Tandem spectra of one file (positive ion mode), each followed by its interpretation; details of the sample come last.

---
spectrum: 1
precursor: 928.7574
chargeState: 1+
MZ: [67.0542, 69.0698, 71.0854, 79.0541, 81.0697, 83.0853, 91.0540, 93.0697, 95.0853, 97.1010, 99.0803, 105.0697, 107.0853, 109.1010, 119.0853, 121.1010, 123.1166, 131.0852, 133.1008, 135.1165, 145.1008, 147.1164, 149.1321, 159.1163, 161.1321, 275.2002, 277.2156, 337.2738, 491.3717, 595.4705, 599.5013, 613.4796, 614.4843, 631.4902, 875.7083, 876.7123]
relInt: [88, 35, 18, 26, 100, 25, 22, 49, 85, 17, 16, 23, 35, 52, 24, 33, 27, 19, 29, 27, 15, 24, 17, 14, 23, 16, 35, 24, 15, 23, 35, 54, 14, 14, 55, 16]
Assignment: Tentative composition C57H102NO8+. Observed at 12.0 min.
Assigned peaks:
67.0542 C5H7+
69.0698 C5H9+
71.0854 C5H11+
79.0541 C6H7+
81.0697 C6H9+
83.0853 C6H11+
91.0540 C7H7+
93.0697 C7H9+
95.0853 C7H11+
97.1010 C7H13+
99.0803 C6H11O+
105.0697 C8H9+
107.0853 C8H11+
109.1010 C8H13+
119.0853 C9H11+
121.1010 C9H13+
123.1166 C9H15+
131.0852 C10H11+
133.1008 C10H13+
135.1165 C10H15+
145.1008 C11H13+
147.1164 C11H15+
149.1321 C11H17+
159.1163 C12H15+
161.1321 C12H17+
275.2002 C18H27O2+
277.2156 C18H29O2+
337.2738 C21H37O3+
491.3717 C30H51O5+
595.4705 C39H63O4+
599.5013 C39H67O4+
613.4796 C39H65O5+
631.4902 C39H67O6+
875.7083 C57H95O6+

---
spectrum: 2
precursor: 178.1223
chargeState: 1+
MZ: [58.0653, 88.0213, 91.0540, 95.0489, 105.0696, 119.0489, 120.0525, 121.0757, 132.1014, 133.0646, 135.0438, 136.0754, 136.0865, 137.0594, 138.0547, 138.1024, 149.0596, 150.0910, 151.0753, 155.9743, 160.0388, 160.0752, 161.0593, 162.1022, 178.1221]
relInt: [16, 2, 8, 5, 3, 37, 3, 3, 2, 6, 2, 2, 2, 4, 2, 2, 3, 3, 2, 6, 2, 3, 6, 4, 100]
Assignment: Ion C11H16NO+, likely [M+H]+ of C11H15NO; structure open. Observed at 12.1 min.
Assigned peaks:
58.0653 C3H8N+
91.0540 C7H7+
95.0489 C6H7O+
105.0696 C8H9+
119.0489 C8H7O+
133.0646 C9H9O+
136.0754 C8H10NO+
150.0910 C9H12NO+
178.1221 precursor

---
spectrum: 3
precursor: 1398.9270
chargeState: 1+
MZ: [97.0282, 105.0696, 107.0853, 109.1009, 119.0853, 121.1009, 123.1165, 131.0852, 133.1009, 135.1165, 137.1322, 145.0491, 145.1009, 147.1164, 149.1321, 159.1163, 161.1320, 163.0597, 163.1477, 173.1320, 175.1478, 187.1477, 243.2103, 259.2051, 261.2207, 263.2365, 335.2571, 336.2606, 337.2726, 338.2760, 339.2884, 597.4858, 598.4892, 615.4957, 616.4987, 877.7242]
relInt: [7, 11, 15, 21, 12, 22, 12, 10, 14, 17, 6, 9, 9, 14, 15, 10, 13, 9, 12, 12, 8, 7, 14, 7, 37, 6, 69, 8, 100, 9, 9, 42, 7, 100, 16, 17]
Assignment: Small ions: 173.1320 C13H17+, 163.1477 C12H19+, 163.0597 C6H11O5+, 161.1320 C12H17+, 159.1163 C12H15+, 149.1321 C11H17+, 147.1164 C11H15+, 145.1009 C11H13+, 145.0491 C6H9O4+, 137.1322 C10H17+, 135.1165 C10H15+, 133.1009 C10H13+, 131.0852 C10H11+, 123.1165 C9H15+, 121.1009 C9H13+, 119.0853 C9H11+, 109.1009 C8H13+, 107.0853 C8H11+, 105.0696 C8H9+, 97.0282 C5H5O2+. No formula scored well. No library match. Observed at 12.0 min.

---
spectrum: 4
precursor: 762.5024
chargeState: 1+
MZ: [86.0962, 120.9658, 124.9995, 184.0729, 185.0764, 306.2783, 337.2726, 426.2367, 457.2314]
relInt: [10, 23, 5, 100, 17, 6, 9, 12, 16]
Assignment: Ion formula C41H74NNaO8P+; adduct and structure open. Likely class: Glycerophospholipids. This scan alone may not settle the call. Observed at 12.0 min.
Assigned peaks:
86.0962 C5H12N+
306.2783 C20H36NO+
337.2726 C21H37O3+
426.2367 C20H38NNaO5P+
457.2314 C21H39NaO7P+

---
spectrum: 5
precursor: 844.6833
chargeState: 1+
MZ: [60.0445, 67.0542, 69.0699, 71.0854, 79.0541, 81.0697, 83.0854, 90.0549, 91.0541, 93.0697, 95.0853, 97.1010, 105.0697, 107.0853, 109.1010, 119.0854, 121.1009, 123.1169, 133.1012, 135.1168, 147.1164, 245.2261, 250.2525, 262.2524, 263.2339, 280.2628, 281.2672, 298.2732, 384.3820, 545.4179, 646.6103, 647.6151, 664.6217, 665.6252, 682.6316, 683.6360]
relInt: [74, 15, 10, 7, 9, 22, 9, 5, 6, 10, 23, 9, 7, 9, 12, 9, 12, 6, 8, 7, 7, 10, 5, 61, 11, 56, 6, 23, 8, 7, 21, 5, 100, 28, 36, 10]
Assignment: A weak lead: HexCer 42:1;O4, C48H93NO10, [M+H]+. Observed at 12.0 min.
Assigned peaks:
60.0445 C2H6NO+
67.0542 C5H7+
69.0699 C5H9+
71.0854 C5H11+
79.0541 C6H7+
81.0697 C6H9+
83.0854 C6H11+
90.0549 C3H8NO2+
91.0541 C7H7+
93.0697 C7H9+
95.0853 C7H11+
97.1010 C7H13+
105.0697 C8H9+
107.0853 C8H11+
109.1010 C8H13+
119.0854 C9H11+
121.1009 C9H13+
123.1169 C9H15+
133.1012 C10H13+
135.1168 C10H15+
147.1164 C11H15+
245.2261 C18H29+
250.2525 C17H32N+
262.2524 C18H32N+
280.2628 C18H34NO+
298.2732 C18H36NO2+
384.3820 C24H50NO2+
646.6103 C42H80NO3+
664.6217 C42H82NO4+
682.6316 C42H84NO5+

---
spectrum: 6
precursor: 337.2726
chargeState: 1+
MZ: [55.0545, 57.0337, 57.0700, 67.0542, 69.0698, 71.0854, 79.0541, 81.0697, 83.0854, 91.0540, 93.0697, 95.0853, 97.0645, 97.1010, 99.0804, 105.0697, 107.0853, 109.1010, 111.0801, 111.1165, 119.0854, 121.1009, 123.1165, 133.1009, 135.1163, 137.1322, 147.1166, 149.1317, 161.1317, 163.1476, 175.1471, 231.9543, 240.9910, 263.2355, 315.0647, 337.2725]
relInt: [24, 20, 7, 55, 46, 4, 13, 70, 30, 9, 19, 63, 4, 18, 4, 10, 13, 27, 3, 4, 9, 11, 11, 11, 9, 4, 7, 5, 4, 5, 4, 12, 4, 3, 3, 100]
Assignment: Likely the lipid MG 18:2 (C21H38O4, [M+H-H2O]+). Observed at 12.0 min.
Assigned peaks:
55.0545 C4H7+
57.0337 C3H5O+
57.0700 C4H9+
67.0542 C5H7+
69.0698 C5H9+
71.0854 C5H11+
79.0541 C6H7+
81.0697 C6H9+
83.0854 C6H11+
91.0540 C7H7+
93.0697 C7H9+
95.0853 C7H11+
97.0645 C6H9O+
97.1010 C7H13+
99.0804 C6H11O+
105.0697 C8H9+
107.0853 C8H11+
109.1010 C8H13+
111.0801 C7H11O+
111.1165 C8H15+
119.0854 C9H11+
121.1009 C9H13+
123.1165 C9H15+
133.1009 C10H13+
135.1163 C10H15+
137.1322 C10H17+
147.1166 C11H15+
149.1317 C11H17+
161.1317 C12H17+
163.1476 C12H19+
175.1471 C13H19+
263.2355 C18H31O+
337.2725 precursor

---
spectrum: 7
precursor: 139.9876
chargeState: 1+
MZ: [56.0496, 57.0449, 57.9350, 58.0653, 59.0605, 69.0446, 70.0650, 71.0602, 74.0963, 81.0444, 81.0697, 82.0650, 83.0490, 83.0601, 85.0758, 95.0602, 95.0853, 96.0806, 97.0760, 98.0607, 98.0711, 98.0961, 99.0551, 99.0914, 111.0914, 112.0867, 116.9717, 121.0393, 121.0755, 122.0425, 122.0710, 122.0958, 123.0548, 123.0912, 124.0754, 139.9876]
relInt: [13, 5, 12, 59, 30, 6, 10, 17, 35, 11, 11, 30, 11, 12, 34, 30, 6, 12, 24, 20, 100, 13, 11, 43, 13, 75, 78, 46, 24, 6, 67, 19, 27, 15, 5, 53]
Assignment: Likely inorganic or metal-containing ion. This scan alone may not settle the call. Observed at 12.1 min.

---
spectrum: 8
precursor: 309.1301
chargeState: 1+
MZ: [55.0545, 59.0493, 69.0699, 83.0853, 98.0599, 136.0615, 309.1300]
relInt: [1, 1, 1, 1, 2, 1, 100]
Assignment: Ion C14H22NaO6+, likely [M+Na]+ of C14H22O6; structure open. This scan alone may not settle the call. Observed at 12.0 min.
Assigned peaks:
55.0545 C4H7+
59.0493 C3H7O+
69.0699 C5H9+
83.0853 C6H11+
309.1300 precursor

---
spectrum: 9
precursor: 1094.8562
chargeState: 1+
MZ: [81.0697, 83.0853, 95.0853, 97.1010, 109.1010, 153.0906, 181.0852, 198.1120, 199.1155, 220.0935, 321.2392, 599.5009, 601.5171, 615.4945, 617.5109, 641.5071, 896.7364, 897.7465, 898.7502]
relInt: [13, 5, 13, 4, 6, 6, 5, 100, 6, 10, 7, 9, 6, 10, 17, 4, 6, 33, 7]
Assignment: Small ions: 109.1010 C8H13+, 95.0853 C7H11+, 83.0853 C6H11+, 81.0697 C6H9+. No formula scored well. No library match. Observed at 12.0 min.

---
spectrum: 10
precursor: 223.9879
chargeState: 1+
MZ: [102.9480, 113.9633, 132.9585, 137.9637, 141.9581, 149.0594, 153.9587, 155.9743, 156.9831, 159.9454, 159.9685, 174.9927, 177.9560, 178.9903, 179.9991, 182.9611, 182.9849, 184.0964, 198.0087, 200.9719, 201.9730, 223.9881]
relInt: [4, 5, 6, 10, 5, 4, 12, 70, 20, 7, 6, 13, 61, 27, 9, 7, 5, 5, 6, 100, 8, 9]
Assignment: Likely inorganic or metal-containing ion. Observed at 12.1 min.

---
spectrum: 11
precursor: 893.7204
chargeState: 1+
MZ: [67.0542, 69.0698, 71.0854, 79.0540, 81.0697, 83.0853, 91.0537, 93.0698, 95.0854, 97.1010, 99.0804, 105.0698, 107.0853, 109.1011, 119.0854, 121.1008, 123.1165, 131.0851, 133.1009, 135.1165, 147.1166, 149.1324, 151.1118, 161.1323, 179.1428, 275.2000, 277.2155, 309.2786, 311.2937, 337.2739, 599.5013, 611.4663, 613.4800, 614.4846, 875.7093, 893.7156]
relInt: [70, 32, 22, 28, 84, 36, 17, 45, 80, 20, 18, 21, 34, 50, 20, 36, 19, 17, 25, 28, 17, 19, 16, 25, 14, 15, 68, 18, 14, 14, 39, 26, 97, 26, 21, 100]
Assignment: Tentative composition C55H98NaO7+. Observed at 11.9 min.
Assigned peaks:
67.0542 C5H7+
69.0698 C5H9+
71.0854 C5H11+
79.0540 C6H7+
81.0697 C6H9+
83.0853 C6H11+
91.0537 C7H7+
93.0698 C7H9+
95.0854 C7H11+
97.1010 C7H13+
99.0804 C6H11O+
105.0698 C8H9+
107.0853 C8H11+
109.1011 C8H13+
119.0854 C9H11+
121.1008 C9H13+
123.1165 C9H15+
131.0851 C10H11+
133.1009 C10H13+
135.1165 C10H15+
147.1166 C11H15+
149.1324 C11H17+
151.1118 C10H15O+
161.1323 C12H17+
179.1428 C12H19O+
275.2000 C18H27O2+
277.2155 C18H29O2+
309.2786 C20H37O2+
311.2937 C20H39O2+
337.2739 C21H37O3+
611.4663 C39H63O5+
875.7093 C55H96NaO6+
893.7156 precursor

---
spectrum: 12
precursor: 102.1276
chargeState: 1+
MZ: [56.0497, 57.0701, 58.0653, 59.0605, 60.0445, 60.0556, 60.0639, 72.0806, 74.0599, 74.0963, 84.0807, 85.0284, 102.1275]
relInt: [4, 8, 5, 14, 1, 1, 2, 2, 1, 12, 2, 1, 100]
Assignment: Ion formula C6H16N+; adduct and structure open. Likely class: Organonitrogen compounds. Observed at 12.0 min.
Assigned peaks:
57.0701 C4H9+
58.0653 C3H8N+
72.0806 C4H10N+
74.0963 C4H12N+
102.1275 precursor

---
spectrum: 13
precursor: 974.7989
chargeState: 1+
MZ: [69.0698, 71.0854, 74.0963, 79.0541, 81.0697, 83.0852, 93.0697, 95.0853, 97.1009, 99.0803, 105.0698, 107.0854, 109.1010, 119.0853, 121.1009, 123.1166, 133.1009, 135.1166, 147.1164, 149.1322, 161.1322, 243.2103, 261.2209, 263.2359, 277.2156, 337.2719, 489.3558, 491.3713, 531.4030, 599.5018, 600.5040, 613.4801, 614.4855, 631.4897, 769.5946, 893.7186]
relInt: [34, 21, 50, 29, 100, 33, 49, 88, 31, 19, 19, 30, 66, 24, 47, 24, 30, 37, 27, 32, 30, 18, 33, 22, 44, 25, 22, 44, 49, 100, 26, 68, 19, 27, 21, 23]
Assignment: Small ions: 161.1322 C12H17+, 149.1322 C11H17+, 147.1164 C11H15+, 135.1166 C10H15+, 133.1009 C10H13+, 123.1166 C9H15+, 121.1009 C9H13+, 119.0853 C9H11+, 109.1010 C8H13+, 107.0854 C8H11+, 105.0698 C8H9+, 99.0803 C6H11O+, 97.1009 C7H13+, 95.0853 C7H11+, 93.0697 C7H9+, 83.0852 C6H11+, 81.0697 C6H9+, 79.0541 C6H7+, 74.0963 C4H12N+, 71.0854 C5H11+, 69.0698 C5H9+. No formula scored well. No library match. Observed at 12.0 min.

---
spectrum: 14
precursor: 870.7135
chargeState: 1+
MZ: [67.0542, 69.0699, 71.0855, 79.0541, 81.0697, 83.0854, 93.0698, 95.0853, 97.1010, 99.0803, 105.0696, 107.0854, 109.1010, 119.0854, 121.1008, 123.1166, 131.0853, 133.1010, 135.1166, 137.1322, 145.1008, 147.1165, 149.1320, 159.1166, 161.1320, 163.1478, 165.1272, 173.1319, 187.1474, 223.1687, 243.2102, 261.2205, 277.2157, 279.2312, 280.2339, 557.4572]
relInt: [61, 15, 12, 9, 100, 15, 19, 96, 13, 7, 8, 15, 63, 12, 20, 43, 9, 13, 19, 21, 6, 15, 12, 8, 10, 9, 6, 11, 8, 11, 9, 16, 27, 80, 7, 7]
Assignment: Small ions: 173.1319 C13H17+, 165.1272 C11H17O+, 163.1478 C12H19+, 161.1320 C12H17+, 159.1166 C12H15+, 149.1320 C11H17+, 147.1165 C11H15+, 145.1008 C11H13+, 137.1322 C10H17+, 135.1166 C10H15+, 133.1010 C10H13+, 131.0853 C10H11+, 123.1166 C9H15+, 121.1008 C9H13+, 119.0854 C9H11+, 109.1010 C8H13+, 107.0854 C8H11+, 105.0696 C8H9+, 99.0803 C6H11O+, 97.1010 C7H13+, 95.0853 C7H11+, 93.0698 C7H9+, 83.0854 C6H11+, 81.0697 C6H9+, 79.0541 C6H7+, 71.0855 C5H11+, 69.0699 C5H9+, 67.0542 C5H7+. No formula scored well. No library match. Observed at 12.0 min.

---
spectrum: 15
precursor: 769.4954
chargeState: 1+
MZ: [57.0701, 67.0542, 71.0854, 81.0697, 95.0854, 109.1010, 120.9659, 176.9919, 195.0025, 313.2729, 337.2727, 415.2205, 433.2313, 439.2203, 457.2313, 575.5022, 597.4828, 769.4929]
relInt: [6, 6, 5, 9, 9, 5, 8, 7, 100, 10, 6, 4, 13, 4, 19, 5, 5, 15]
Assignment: Ion C40H75NaO10P+, likely [M+Na]+ of C40H75O10P; structure open. This scan alone may not settle the call. Observed at 12.1 min.
Assigned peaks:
57.0701 C4H9+
67.0542 C5H7+
71.0854 C5H11+
81.0697 C6H9+
95.0854 C7H11+
109.1010 C8H13+
176.9919 C3H7NaO5P+
195.0025 C3H9NaO6P+
313.2729 C19H37O3+
337.2727 C21H37O3+
415.2205 C19H37NaO6P+
433.2313 C19H39NaO7P+
439.2203 C21H37NaO6P+
457.2313 C21H39NaO7P+
575.5022 C37H67O4+
769.4929 precursor

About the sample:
Organism or sample type: Alternaria
Mass spectrometer: Q Exactive
Preparation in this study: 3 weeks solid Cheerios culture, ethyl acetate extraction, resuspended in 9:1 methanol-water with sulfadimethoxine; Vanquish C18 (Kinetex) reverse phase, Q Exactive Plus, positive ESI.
Extract: ethyl acetate
Material: fungal culture extract
Method: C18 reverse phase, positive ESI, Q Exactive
Time: 3 weeks
Data set: Chemical and Genetic Fungal Diversity
